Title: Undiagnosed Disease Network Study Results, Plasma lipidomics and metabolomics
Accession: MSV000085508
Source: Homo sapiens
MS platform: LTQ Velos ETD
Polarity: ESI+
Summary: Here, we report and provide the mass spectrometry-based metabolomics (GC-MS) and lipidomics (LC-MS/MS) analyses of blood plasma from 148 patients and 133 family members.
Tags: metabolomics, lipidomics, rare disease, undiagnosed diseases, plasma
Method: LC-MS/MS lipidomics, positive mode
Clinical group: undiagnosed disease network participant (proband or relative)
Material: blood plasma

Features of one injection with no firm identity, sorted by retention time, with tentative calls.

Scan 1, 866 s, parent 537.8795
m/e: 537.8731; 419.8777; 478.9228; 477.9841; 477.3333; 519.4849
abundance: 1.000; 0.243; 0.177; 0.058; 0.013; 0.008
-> Likely inorganic or metal-containing ion.

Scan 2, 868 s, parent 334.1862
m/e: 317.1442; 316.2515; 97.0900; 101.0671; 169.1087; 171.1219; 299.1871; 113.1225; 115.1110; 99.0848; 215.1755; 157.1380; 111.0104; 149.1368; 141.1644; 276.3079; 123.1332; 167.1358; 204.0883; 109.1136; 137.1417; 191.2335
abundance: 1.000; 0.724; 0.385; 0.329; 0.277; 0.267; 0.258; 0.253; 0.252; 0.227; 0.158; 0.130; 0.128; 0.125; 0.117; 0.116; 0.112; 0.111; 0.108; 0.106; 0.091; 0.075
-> Small ions: 169.1087 C7H13N4O+, 141.1644 C10H21+.

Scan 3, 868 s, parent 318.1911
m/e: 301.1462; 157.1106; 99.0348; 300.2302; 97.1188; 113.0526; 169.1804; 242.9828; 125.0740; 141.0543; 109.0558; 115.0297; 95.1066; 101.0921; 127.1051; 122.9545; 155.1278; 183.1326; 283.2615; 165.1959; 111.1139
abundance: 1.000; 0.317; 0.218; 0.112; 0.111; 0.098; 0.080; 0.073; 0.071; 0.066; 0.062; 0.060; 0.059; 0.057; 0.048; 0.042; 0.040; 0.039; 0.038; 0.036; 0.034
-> The ion is C15H28NO6+. This scan alone may not settle the call. Much of the strong signal is not assigned to this ion.

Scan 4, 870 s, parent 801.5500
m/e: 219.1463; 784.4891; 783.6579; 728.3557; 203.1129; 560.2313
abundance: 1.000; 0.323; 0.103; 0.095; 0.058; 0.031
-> [M+NH4]+ of C48H69N3O6; a weak lead is Irganox 3114, CC(C)(C)c1cc(Cn2c(=O)n(Cc3cc(C(C)(C)C)c(O)c(C(C)(C)C)c3)c(=O)n(Cc3cc(C(C)(C)C)c(O)c(C(C)(C)C)c3)c2=O)cc(C(C)(C)C)c1O or something close to it. This scan alone may not settle the call.
Candidates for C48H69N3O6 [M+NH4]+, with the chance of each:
  Irganox 3114, CC(C)(C)c1cc(Cn2c(=O)n(Cc3cc(C(C)(C)C)c(O)c(C(C)(C)C)c3)c(=O)n(Cc3cc(C(C)(C)C)c(O)c(C(C)(C)C)c3)c2=O)cc(C(C)(C)C)c1O, p=0.28
  other, p=0.72

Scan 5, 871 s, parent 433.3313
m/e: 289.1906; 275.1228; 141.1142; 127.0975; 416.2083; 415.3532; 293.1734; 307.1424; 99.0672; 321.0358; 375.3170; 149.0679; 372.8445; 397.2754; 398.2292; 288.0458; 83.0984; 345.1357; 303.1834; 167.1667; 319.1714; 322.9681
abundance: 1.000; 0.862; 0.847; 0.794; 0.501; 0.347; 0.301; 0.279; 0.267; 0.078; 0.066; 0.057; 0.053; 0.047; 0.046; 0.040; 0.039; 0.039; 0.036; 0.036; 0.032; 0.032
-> Ion formula probably C27H45O4+. This scan alone may not settle the call. Much of the strong signal is not assigned to this ion.

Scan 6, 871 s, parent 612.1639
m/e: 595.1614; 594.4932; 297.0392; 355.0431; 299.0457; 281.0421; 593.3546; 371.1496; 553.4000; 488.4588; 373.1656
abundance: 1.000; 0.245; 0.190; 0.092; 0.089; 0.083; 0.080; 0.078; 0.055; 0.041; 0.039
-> Likely siloxane background ion. This scan alone may not settle the call.

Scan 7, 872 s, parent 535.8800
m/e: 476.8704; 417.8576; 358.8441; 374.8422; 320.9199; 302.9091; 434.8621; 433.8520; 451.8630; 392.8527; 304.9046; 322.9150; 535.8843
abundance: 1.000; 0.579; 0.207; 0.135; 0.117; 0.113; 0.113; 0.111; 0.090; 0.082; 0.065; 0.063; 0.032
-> Likely inorganic or metal-containing ion.

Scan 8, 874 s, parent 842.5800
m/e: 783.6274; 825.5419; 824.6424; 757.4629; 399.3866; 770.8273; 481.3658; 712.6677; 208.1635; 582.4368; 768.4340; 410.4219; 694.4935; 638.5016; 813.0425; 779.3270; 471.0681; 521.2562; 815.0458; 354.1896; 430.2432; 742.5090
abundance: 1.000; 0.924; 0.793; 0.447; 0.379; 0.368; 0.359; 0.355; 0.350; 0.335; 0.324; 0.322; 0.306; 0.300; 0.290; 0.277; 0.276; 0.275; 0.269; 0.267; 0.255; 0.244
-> Ion formula probably C50H76N5O6+. Another ion of the same compound would help confirm this.

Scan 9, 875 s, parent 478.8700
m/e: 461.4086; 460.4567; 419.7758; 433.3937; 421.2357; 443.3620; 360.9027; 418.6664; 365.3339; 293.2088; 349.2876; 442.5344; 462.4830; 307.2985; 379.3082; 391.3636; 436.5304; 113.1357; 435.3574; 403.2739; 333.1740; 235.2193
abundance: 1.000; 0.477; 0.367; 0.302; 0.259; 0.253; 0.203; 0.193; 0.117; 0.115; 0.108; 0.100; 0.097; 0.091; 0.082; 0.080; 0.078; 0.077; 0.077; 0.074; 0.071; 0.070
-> Likely inorganic or metal-containing ion. This scan alone may not settle the call.

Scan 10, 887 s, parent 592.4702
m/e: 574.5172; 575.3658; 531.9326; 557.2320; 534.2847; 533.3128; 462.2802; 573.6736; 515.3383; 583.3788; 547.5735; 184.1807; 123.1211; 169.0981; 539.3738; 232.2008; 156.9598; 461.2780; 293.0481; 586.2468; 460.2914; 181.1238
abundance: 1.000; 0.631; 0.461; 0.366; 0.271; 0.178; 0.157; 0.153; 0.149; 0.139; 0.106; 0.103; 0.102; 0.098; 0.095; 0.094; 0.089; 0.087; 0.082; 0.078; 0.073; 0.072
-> The ion is C32H67NO6P+. This scan alone may not settle the call.

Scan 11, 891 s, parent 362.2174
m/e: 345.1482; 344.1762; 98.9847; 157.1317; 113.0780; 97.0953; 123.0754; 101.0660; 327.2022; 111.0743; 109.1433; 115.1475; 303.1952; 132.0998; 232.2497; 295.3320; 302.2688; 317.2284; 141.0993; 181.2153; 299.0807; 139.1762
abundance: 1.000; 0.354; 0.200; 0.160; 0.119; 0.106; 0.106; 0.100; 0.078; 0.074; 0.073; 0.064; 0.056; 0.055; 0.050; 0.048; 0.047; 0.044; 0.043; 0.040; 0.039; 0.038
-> The ion is C17H32NO7+. This scan alone may not settle the call.

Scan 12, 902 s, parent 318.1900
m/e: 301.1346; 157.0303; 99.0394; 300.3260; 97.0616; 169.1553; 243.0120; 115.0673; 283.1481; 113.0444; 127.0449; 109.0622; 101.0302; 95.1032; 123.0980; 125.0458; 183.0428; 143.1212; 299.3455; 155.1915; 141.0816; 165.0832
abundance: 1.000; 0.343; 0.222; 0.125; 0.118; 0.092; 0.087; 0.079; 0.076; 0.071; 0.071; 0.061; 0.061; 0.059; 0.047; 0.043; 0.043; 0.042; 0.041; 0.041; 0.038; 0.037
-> The ion is C15H28NO6+. This scan alone may not settle the call. Much of the strong signal is not assigned to this ion.

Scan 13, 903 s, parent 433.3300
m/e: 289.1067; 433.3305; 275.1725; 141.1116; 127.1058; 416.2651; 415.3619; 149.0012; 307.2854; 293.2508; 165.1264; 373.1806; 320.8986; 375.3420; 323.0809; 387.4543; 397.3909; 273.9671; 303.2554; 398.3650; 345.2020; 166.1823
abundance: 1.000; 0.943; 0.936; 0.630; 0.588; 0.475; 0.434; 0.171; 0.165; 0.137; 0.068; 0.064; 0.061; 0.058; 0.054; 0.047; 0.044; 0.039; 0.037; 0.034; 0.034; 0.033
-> Ion formula probably C27H45O4+. This scan alone may not settle the call. Much of the strong signal is not assigned to this ion.

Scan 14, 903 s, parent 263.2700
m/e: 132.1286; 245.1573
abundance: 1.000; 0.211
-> Ion formula probably C14H35N2O2+. This scan alone may not settle the call. Much of the strong signal is not assigned to this ion.

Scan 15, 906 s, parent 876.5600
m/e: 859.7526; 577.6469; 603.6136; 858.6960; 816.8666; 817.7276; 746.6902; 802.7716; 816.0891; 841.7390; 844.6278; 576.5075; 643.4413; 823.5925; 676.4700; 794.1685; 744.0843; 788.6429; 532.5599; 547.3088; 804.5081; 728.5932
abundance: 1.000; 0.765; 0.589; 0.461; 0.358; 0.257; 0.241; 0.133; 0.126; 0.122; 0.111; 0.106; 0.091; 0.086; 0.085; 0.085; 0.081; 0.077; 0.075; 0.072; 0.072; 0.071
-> Ion formula probably C45H83NO13P+. This scan alone may not settle the call.
